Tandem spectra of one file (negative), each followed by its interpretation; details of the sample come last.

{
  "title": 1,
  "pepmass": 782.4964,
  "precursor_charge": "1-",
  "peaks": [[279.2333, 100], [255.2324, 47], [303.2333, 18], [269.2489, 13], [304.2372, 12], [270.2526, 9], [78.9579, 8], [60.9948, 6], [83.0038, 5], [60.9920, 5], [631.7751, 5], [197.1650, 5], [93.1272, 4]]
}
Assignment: A weak lead: PE 34:2, C39H74NO8P, [M-H+HCOONa]-. This ion alone may not settle the call. (p = 0.66). tR 606 s.
Assigned peaks: 269.2489 C17H33O2- | 279.2333 C18H31O2- | 303.2333 C20H31O2-

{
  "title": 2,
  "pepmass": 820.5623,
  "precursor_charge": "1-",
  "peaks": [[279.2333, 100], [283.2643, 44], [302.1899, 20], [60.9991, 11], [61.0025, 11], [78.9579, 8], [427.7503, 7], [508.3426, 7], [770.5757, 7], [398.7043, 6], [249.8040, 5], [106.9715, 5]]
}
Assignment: A weak lead: PC 36:2, C44H84NO8P, [M+Cl]-. (p = 0.64). tR 637 s.
Assigned peaks: 279.2333 C18H31O2- | 283.2643 C18H35O2-

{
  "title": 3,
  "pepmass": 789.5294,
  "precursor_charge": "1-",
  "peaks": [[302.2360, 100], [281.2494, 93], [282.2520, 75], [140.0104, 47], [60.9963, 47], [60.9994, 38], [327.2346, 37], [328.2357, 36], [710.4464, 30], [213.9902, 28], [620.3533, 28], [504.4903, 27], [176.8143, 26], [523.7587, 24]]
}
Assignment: Best ion formula, uncertain: C45H75NO8P-. The selected precursor is its M+1 isotope peak. tR 593 s.

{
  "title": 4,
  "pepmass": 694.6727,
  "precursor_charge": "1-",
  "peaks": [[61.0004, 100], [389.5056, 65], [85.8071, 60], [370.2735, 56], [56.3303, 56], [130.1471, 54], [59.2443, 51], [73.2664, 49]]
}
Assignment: Best ion formula, uncertain: C44H88NO4-. Much of the strong signal is not assigned to this ion. The spectrum may be mixed. tR 787 s.

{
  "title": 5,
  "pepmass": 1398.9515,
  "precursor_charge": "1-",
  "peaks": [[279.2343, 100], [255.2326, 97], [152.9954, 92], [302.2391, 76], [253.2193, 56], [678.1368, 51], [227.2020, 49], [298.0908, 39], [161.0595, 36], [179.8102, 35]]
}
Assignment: A weak lead: CL 68:5, C77H140O17P2, [M-H]-. The selected precursor is its M+1 isotope peak. (p = 0.68). tR 823 s.

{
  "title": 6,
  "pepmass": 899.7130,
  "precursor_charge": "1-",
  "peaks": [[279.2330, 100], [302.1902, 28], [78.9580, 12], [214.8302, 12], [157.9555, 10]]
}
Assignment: Best ion formula, uncertain: C59H95O6-. tR 823 s.
Assigned peaks: 279.2330 C18H31O2- | 302.1902 C19H26O3-•

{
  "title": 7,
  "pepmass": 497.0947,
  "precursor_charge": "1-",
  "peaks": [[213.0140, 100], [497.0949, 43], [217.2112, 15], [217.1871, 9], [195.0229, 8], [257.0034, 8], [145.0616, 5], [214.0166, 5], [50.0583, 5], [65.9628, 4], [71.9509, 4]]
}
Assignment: By mass alone: 145.0616 C5H9N2O3-. Formula candidates: C15H22N4O13P- 0.14. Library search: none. tR 865 s.

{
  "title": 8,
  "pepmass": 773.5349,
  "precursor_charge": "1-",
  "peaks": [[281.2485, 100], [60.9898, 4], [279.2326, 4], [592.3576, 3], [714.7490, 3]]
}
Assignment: Best ion formula, uncertain: C42H78O10P-. tR 558 s.
Assigned peaks: 281.2485 C18H33O2-

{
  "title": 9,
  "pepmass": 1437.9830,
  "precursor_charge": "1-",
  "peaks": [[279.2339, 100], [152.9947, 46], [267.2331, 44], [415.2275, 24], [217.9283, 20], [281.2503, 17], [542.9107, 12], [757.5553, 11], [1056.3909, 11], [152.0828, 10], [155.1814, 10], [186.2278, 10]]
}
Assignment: By mass alone: 155.1814 C11H23-, 152.0828 C7H10N3O-. No confident formula. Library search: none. tR 819 s.

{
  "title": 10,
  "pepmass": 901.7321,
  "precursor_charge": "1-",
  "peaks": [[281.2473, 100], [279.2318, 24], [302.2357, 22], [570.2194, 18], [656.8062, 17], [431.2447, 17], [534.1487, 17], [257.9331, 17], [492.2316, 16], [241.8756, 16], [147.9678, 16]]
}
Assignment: Best ion formula, uncertain: C59H97O6-. tR 842 s.

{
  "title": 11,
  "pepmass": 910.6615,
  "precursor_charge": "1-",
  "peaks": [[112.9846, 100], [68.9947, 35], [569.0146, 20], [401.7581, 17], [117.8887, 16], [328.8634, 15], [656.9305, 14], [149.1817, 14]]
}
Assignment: The ion is C49H93NNaO12-. This ion alone may not settle the call. tR 735 s.

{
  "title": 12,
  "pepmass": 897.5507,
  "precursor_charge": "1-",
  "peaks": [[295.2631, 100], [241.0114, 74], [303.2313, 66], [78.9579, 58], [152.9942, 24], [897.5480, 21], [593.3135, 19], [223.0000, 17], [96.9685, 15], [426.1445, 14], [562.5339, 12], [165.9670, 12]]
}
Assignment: Best ion formula, uncertain: C48H82O13P-. This spectrum alone may not be enough to confirm it. tR 571 s.

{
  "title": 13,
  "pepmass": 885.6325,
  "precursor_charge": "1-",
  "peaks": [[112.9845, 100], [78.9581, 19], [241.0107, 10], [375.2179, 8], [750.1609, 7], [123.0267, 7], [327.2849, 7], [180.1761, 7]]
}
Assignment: The ion is C46H91N2NaO10P-. This ion alone may not settle the call. tR 693 s.

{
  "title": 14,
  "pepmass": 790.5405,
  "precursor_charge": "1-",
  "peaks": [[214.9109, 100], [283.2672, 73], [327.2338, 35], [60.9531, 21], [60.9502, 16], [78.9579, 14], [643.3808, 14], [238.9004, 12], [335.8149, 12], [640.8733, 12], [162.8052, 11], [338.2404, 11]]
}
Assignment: Best ion formula, uncertain: C45H77NO8P-. Much of the strong signal is not assigned to this ion. tR 630 s.

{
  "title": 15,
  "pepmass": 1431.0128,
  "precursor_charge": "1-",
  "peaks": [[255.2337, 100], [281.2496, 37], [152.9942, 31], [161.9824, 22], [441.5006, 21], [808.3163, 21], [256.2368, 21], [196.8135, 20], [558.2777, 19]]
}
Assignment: Best ion formula, uncertain: C79H147O17P2-. The selected precursor is its M+1 isotope peak. tR 876 s.

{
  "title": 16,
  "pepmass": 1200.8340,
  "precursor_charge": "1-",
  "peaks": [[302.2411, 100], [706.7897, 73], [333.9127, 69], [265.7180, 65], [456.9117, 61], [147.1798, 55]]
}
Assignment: C62H110N11O12-; most likely C62H111N11O12 as [M-H]-. No structure assigned. Much of the strong signal is not assigned to this ion. tR 843 s.

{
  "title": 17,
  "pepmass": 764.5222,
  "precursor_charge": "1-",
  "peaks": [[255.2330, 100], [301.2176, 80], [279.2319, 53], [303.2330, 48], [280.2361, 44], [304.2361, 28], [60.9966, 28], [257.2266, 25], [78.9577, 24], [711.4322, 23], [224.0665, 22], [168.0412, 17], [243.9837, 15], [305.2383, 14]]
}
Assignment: Best ion formula, uncertain: C43H75NO8P-. This ion alone may not settle the call. tR 551 s.

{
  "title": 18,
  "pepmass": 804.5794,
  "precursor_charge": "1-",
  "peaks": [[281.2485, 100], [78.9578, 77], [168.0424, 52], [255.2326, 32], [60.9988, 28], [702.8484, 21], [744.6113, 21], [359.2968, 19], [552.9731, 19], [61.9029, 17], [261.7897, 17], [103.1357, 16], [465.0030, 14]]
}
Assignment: A weak lead: PC 34:1, C42H82NO8P, [M+HCOO]-. tR 683 s.

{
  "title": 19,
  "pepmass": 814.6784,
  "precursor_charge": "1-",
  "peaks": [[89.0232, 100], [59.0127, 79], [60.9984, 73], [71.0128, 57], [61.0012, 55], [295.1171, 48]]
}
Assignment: Best ion formula, uncertain: C47H92NO9-. This ion alone may not settle the call. tR 719 s.

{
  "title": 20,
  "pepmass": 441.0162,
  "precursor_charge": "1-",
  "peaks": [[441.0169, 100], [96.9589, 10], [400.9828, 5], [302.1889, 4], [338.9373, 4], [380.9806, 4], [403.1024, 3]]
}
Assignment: Reads as inorganic or metal-containing ion. (p = 0.65). tR 786 s.

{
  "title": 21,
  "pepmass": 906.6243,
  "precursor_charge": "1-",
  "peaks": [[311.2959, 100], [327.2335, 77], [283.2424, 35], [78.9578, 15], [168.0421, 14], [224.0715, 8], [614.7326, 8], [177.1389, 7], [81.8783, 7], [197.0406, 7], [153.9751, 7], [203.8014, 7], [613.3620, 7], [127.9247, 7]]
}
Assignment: A weak lead: PC 42:6, C50H88NO8P, [M+HCOO]-. This spectrum alone may not be enough to confirm it. (p = 0.60). tR 654 s.
Assigned peaks: 224.0715 C14H10NO2- | 311.2959 C20H39O2- | 327.2335 C22H31O2-

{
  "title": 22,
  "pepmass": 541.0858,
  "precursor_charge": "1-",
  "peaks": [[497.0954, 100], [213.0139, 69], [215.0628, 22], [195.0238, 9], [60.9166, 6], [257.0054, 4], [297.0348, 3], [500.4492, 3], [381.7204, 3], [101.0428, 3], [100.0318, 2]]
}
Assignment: Formula candidates: C30H16F3N2O3S- 0.21. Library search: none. tR 816 s.

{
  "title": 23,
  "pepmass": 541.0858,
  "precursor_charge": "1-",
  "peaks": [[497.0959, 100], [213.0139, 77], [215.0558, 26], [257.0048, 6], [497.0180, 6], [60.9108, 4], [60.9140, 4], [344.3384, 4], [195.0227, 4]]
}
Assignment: Losses from the precursor: CO2 to 497.0959. Formula candidates: C30H16F3N2O3S- 0.25. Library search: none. tR 705 s.

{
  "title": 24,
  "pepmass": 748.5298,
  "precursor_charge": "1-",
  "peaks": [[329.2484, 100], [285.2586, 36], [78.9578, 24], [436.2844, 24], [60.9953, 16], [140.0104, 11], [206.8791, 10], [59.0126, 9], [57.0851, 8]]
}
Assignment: C43H75NO7P-; most likely C43H76NO7P as [M-H]-. No structure assigned. Class: Glycerophospholipids. A better scan would help confirm this. (p = 0.75). tR 634 s.
Assigned peaks: 285.2586 C21H33- | 329.2484 C22H33O2- | 436.2844 C21H43NO6P-

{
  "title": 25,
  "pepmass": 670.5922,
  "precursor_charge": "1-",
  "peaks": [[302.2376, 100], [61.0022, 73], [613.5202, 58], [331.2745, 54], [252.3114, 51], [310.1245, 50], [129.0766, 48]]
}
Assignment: The ion is C41H81ClNO3-. This ion alone may not settle the call. tR 765 s.

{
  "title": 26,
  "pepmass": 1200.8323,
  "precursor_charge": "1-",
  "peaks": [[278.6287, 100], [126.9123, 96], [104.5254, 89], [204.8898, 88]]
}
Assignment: The ion is C62H110N11O12-. A better scan would help confirm this. Much of the strong signal is not assigned to this ion. tR 884 s.

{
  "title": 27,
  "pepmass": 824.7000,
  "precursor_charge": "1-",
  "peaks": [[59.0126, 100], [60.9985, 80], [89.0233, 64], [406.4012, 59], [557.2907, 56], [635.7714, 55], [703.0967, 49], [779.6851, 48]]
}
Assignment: Best ion formula, uncertain: C49H94NO8-. This ion alone may not settle the call. Much of the strong signal is not assigned to this ion. tR 764 s.

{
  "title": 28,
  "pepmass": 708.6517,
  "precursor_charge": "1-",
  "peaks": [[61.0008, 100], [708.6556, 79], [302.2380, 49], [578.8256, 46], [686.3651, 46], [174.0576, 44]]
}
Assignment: Best ion formula, uncertain: C44H86NO5-. Much of the strong signal is not assigned to this ion. tR 744 s.

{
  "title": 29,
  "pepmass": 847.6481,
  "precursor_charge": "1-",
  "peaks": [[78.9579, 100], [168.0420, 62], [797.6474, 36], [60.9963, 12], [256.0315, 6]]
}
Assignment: Best ion formula, uncertain: C47H93ClN2O6P-. tR 706 s.

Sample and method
Organism or sample type: Mus musculus
Acquired on: Thermo Q Exactive HF-X Orbitrap
Preparation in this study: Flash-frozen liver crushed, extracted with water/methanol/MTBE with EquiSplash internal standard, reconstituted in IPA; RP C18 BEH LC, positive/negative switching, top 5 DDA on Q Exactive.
Genotype: p53 K316P mutant
Material: liver
Strain: C57BL/6J
Method: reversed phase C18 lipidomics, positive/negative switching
Extract: water/methanol/MTBE liquid-liquid partition
Dataset: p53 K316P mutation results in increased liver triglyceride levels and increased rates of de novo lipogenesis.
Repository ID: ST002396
